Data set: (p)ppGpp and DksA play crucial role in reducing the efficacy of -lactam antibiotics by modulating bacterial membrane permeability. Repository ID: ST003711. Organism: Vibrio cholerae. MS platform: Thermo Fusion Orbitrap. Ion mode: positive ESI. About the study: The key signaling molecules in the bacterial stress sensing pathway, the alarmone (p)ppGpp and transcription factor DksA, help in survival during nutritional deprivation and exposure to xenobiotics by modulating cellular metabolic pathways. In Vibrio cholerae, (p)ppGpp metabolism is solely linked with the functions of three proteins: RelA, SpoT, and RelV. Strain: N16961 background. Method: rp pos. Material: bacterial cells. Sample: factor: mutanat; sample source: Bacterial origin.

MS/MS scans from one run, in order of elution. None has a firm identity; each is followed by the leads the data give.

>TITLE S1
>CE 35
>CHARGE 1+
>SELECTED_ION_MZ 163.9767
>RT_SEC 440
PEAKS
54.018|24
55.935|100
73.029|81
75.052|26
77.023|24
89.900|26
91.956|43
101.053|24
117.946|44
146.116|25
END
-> Reads as inorganic or metal-containing ion. A better scan would help confirm this. (p = 0.78)

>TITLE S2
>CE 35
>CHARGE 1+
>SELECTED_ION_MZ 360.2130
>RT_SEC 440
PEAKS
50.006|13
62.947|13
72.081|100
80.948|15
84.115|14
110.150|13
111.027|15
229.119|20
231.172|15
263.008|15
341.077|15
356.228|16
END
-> Tentative composition C16H30N3O6+. (p = 0.57).
Peak assignments: 72.081 C4H10N+ | 229.119 C10H17N2O4+ | 231.172 C11H23N2O3+

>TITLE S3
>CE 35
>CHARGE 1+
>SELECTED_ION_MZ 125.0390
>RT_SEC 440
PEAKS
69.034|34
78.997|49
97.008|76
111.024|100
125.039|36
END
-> Probably not a sample metabolite as such: aluminium adduct ion, AlC2H10O4+. A better scan would help confirm this. (p = 0.84) The spectrum may be mixed.

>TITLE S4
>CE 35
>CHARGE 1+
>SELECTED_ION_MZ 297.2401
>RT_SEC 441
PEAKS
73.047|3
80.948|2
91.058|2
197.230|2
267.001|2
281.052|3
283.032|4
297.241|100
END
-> Composition C16H34NaO3+; not identified further. Another ion of the same compound would help confirm this.

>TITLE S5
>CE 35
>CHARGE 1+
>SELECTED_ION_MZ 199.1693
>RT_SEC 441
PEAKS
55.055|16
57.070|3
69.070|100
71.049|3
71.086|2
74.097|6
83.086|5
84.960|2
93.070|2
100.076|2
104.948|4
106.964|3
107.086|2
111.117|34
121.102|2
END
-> Ion C12H23O2+, likely [M+H]+ of C12H22O2; structure open. (p = 0.87).
Peak assignments: 55.055 C4H7+ | 69.070 C5H9+ | 83.086 C6H11+ | 111.117 C8H15+

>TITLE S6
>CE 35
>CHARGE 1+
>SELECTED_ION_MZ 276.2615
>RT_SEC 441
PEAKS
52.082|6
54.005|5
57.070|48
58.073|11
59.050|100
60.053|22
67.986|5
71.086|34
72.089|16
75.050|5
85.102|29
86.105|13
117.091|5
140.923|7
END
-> Ion C16H35O3+, likely [M+H]+ of C16H34O3; structure open. What was isolated is the M+1 isotope of that ion. (p = 0.92)

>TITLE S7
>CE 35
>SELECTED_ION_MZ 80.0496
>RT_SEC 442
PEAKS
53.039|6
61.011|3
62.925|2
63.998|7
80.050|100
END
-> Tentative composition C5H6N+.

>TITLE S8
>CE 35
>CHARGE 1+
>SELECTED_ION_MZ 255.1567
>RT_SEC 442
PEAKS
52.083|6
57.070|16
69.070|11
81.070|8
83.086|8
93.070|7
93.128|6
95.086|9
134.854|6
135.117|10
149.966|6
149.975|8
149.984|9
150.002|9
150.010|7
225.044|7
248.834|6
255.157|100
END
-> Composition C12H24NaO4+; not identified further. Another ion of the same compound would help confirm this. The spectrum may be mixed.

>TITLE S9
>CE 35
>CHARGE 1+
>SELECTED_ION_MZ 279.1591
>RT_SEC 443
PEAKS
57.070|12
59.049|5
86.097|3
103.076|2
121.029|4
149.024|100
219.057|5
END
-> [M+H]+ of C16H22O4; probably Dibutyl phthalate, CCCCOC(=O)c1ccccc1C(=O)OCCCC or a near isomer. (p = 0.82).
Peak assignments: 57.070 C4H9+ | 59.049 C3H7O+ | 149.024 C8H5O3+
Chance of each structure for C16H22O4 [M+H]+: 82% Dibutyl phthalate, CCCCOC(=O)c1ccccc1C(=O)OCCCC | 6% Diisobutyl phthalate, CC(C)COC(=O)c1ccccc1C(=O)OCC(C)C | 12% other

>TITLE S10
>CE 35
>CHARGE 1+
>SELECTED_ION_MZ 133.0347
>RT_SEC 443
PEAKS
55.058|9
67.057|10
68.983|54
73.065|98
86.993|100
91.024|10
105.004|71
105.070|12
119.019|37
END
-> Probably not a sample metabolite as such: magnesium adduct ion, MgC3H9O4+. (p = 0.97) The spectrum may be mixed.

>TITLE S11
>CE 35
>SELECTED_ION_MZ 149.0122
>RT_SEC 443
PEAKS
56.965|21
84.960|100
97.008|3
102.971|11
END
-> Probably not a sample metabolite as such: calcium adduct ion, CaC3H9O4+. (p = 0.96) The spectrum may be mixed.

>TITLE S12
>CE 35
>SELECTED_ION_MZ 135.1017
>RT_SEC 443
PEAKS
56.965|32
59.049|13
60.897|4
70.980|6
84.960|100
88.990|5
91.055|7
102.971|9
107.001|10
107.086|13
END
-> Tentative composition C6H15O3+. Much of the strong signal is not assigned to this ion. The spectrum may be mixed.

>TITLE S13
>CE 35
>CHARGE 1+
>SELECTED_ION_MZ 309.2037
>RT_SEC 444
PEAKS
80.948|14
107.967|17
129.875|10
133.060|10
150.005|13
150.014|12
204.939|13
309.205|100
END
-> Composition C16H30NaO4+; not identified further. Another ion of the same compound would help confirm this.

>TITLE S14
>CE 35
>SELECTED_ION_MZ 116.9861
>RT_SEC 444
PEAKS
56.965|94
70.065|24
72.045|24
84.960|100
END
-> Reads as inorganic or metal-containing ion. (p = 0.80)

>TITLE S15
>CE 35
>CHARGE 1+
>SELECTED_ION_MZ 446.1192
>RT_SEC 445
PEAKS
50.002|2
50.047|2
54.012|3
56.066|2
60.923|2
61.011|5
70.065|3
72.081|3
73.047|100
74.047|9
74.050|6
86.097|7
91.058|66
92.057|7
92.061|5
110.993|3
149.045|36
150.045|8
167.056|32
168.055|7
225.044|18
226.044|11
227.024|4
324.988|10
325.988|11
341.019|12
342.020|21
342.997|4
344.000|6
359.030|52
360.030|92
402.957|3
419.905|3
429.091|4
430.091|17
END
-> Reads as siloxane background ion. (p = 0.95)

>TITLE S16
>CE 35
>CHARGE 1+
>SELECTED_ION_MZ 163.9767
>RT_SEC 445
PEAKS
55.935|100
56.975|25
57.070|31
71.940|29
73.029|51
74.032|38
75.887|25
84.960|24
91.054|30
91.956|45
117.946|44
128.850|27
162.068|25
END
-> Reads as inorganic or metal-containing ion. (p = 0.65)
